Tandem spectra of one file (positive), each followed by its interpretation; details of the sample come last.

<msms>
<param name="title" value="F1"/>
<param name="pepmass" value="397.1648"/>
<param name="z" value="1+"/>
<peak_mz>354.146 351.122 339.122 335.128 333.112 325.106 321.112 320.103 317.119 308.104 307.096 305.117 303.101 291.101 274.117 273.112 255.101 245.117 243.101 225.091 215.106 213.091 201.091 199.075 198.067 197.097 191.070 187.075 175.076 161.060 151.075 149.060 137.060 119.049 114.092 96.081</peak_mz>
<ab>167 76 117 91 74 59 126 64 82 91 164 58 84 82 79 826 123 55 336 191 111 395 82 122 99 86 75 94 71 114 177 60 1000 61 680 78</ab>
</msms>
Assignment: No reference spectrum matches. No formula scored well. Small ions: 114.092 C6H12NO+, 96.081 C6H10N+. Observed at 2.2 min.

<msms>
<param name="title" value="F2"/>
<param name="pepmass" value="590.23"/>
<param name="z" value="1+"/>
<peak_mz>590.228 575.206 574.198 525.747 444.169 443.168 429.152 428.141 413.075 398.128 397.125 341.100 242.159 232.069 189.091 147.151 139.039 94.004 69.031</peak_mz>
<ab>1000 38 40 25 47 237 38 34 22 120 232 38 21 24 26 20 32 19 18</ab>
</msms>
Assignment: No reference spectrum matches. No formula scored well. Observed at 2.1 min.

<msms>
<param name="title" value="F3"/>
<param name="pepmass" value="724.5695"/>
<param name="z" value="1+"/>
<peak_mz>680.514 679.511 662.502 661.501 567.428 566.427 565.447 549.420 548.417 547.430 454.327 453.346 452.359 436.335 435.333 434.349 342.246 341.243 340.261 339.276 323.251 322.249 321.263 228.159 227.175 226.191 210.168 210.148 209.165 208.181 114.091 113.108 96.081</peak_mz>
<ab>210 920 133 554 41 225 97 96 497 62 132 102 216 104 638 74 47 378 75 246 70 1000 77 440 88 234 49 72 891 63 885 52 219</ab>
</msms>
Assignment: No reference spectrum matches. No formula scored well. Small ions: 114.091 C6H12NO+, 113.108 C6H13N2+, 96.081 C6H10N+. Observed at 2.3 min.

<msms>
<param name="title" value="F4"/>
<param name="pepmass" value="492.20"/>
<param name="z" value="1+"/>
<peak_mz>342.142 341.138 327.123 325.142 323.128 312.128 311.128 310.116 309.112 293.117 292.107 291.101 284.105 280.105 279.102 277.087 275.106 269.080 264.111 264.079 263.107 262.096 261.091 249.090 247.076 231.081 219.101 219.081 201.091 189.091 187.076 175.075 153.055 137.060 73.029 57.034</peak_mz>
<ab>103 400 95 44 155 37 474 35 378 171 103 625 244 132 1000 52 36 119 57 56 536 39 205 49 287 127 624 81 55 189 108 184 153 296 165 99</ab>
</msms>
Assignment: Likely metal adduct ion. Observed at 2.1 min.

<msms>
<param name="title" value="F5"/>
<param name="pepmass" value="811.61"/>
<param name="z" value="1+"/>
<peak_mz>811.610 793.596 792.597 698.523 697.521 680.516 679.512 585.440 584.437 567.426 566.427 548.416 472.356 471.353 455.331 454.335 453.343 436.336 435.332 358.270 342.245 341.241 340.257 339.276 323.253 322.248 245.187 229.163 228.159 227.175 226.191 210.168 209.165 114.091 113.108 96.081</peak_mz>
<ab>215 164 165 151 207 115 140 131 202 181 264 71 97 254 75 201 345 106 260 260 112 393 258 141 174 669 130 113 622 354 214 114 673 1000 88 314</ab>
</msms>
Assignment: C42H80N7O8+; most likely C42H79N7O8 as [M+H]+. No structure assigned. What was isolated is the M+1 isotope of that ion. Observed at 2.2 min.

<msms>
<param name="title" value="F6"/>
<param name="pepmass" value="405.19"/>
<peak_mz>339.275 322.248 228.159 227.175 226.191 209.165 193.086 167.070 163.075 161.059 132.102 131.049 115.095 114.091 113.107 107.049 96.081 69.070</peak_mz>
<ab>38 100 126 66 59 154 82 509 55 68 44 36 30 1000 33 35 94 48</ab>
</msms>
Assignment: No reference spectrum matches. No formula scored well. Small ions: 114.091 C6H12NO+, 96.081 C6H10N+. Observed at 2.2 min.

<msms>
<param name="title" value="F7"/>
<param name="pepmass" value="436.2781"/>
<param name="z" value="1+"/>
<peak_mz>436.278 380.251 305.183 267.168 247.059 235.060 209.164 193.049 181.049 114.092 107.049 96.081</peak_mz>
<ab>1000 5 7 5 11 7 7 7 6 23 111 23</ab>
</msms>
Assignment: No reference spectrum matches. No formula scored well. Small ions: 114.092 C6H12NO+, 107.049 C7H7O+, 96.081 C6H10N+. Observed at 2.2 min.

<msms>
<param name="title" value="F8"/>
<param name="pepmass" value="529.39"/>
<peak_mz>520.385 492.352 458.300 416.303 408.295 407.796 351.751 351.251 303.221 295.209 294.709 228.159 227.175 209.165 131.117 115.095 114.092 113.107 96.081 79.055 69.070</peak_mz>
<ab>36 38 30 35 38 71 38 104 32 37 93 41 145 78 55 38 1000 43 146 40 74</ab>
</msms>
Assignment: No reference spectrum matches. No formula scored well. Small ions: 114.092 C6H12NO+, 96.081 C6H10N+. Observed at 2.2 min.

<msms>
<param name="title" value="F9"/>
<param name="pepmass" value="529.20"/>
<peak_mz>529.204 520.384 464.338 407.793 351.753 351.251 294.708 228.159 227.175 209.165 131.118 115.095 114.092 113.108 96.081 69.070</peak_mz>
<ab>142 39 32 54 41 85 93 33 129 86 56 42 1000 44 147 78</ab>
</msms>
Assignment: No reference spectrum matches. No formula scored well. Small ions: 131.118 C6H15N2O+, 114.092 C6H12NO+, 96.081 C6H10N+, 69.070 C5H9+. Observed at 2.2 min.

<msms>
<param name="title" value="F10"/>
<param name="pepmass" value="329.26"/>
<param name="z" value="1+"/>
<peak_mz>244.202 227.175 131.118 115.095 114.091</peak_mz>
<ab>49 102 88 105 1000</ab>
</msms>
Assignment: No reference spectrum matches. No formula scored well. Small ions: 131.118 C6H15N2O+, 114.091 C6H12NO+. Observed at 2.2 min.

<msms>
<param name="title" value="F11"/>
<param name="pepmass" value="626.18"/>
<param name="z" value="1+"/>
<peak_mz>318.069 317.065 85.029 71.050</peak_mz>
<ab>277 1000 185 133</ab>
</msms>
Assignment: Composition C28H33O16+; not identified further. Class: Flavonoids. What was isolated is the M+1 isotope of that ion. Observed at 2.1 min.

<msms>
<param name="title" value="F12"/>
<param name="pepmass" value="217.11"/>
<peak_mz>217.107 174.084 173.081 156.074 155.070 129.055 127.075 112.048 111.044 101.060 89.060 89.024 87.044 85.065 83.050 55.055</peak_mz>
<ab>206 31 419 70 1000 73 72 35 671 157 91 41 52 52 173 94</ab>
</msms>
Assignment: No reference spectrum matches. No formula scored well. Small ions: 85.065 C5H9O+, 83.050 C5H7O+. Observed at 2.1 min.

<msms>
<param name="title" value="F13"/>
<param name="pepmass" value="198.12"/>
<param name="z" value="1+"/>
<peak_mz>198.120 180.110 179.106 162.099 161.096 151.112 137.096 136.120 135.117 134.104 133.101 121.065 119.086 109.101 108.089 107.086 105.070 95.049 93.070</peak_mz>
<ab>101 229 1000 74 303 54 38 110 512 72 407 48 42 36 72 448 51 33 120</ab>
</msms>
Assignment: Likely Loliolide, CC1(C)CC(O)CC2(C)OC(=O)C=C12 (C11H16O3, [M+H]+). Class: Benzofurans. What was isolated is the M+1 isotope of that ion. Observed at 2.3 min.

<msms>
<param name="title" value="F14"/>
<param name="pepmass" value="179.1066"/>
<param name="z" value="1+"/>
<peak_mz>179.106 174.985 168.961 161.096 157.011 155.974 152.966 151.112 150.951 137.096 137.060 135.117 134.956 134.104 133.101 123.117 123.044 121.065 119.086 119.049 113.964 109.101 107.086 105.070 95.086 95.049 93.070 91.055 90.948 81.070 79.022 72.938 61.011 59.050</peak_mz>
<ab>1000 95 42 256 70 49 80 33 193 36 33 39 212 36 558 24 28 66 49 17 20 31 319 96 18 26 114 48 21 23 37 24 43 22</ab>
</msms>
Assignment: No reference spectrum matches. No formula scored well. Small ions: 161.096 C11H13O+, 151.112 C10H15O+, 137.096 C9H13O+, 135.117 C10H15+, 133.101 C10H13+, 121.065 C8H9O+, 119.086 C9H11+, 109.101 C8H13+, 107.086 C8H11+, 105.070 C8H9+, 93.070 C7H9+, 91.055 C7H7+. Observed at 2.3 min.

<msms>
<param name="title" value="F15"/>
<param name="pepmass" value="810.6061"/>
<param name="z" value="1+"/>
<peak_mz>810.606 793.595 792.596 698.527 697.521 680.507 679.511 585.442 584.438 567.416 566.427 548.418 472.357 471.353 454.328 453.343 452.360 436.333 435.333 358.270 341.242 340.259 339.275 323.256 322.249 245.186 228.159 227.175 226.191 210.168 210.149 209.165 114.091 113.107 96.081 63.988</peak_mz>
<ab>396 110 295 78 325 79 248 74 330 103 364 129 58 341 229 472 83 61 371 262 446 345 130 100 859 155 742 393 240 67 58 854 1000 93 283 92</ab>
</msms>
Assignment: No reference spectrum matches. No formula scored well. Small ions: 114.091 C6H12NO+, 113.107 C6H13N2+, 96.081 C6H10N+. Observed at 2.1 min.

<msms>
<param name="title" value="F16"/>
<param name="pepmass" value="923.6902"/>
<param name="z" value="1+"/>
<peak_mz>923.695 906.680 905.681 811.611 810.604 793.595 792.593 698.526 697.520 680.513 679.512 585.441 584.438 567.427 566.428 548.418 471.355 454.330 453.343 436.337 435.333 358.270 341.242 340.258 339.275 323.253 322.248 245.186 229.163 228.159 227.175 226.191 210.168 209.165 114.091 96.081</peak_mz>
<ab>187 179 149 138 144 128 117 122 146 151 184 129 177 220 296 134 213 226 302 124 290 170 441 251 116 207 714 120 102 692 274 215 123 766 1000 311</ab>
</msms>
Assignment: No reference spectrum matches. No formula scored well. Small ions: 114.091 C6H12NO+, 96.081 C6H10N+. Observed at 2.3 min.

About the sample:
Organism: Euphorbiaceae
Mass spectrometer: Q-Exactive Plus
Preparation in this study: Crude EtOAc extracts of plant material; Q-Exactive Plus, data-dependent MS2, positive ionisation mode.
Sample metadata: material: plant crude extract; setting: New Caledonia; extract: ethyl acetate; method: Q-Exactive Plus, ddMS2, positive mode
Project: New Caledonian Euphorbiaceae part1
MassIVE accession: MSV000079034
